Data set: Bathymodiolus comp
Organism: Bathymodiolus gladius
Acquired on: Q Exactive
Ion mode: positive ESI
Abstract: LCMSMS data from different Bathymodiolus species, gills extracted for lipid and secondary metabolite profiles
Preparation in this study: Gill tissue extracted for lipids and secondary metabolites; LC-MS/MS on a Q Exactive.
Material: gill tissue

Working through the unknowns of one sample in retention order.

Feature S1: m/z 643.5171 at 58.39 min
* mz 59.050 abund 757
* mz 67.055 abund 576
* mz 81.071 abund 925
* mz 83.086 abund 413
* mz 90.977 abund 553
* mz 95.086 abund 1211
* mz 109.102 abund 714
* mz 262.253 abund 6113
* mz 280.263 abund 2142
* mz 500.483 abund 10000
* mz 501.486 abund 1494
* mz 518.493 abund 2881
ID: [M+H]+ of C36H71N2O5P; a weak lead is CCCCCCCCCC=CCCC=CC(O)C(COP(=O)(O)CCN)NC(=O)CCCCCCCCCCCCCCC or something close to it.

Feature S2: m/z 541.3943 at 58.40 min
* mz 57.034 abund 767 <C3H5O+>
* mz 59.050 abund 10000 <C3H7O+>
* mz 89.060 abund 1011 <C4H9O2+>
* mz 90.977 abund 1443
* mz 101.060 abund 2389 <C5H9O2+>
* mz 117.091 abund 2271 <C6H13O2+>
* mz 175.133 abund 367
* mz 342.796 abund 682
ID: Likely PPG (9), CC(O)COC(C)COC(C)COC(C)COC(C)COC(C)COC(C)COC(C)COC(C)CO or a close isomer (C27H56O10, [M+H]+). Class: Organooxygen compounds.
Candidates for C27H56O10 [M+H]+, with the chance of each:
PPG (9), CC(O)COC(C)COC(C)COC(C)COC(C)COC(C)COC(C)COC(C)COC(C)CO (36%)
not listed (64%)

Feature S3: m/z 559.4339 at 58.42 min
* mz 57.034 abund 935 <C3H5O+>
* mz 59.050 abund 10000 <C3H7O+>
* mz 60.053 abund 305
* mz 71.086 abund 423 <C5H11+>
* mz 86.097 abund 638
* mz 89.061 abund 312
* mz 93.070 abund 378
* mz 95.086 abund 349
* mz 97.102 abund 391
* mz 115.076 abund 492 <C6H11O2+>
* mz 117.091 abund 2846 <C6H13O2+>
* mz 175.147 abund 324
* mz 300.871 abund 309
* mz 311.259 abund 412 <C19H35O3+>
* mz 336.802 abund 381
* mz 362.782 abund 477
* mz 476.313 abund 372
* mz 559.430 abund 4086 <C33H60NaO5+ precursor>
ID: Ion formula probably C33H60NaO5+.
